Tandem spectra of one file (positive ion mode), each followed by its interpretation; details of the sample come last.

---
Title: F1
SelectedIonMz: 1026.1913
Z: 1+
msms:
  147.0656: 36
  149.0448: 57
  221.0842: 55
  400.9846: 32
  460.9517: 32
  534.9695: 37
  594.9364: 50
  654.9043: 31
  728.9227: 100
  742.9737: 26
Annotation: Low-mass fragments fit 149.0448 C5H9O5+, 147.0656 C6H11O4+. No confident formula. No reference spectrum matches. RT 22.6 min.

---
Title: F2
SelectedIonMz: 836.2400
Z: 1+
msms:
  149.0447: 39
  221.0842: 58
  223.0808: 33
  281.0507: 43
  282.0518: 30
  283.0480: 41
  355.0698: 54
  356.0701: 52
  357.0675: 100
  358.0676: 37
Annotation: Low-mass fragments fit 149.0447 C5H9O5+. No confident formula. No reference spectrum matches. RT 23.5 min.

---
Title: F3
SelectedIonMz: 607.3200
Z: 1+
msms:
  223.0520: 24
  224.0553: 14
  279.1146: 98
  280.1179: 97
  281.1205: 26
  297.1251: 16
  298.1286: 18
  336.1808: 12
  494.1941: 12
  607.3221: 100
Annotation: Tentative composition C33H51O6P2+. The selected precursor is its M+2 isotope peak. RT 20.3 min.

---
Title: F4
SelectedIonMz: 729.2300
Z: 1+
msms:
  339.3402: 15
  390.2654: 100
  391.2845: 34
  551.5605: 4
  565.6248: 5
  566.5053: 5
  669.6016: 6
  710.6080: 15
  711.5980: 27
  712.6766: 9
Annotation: Tentative formulas, best first: C26H41N4O20+ (27% of fragment height). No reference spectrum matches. RT 21.8 min.

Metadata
Instrument: LTQ Velos ETD
Sample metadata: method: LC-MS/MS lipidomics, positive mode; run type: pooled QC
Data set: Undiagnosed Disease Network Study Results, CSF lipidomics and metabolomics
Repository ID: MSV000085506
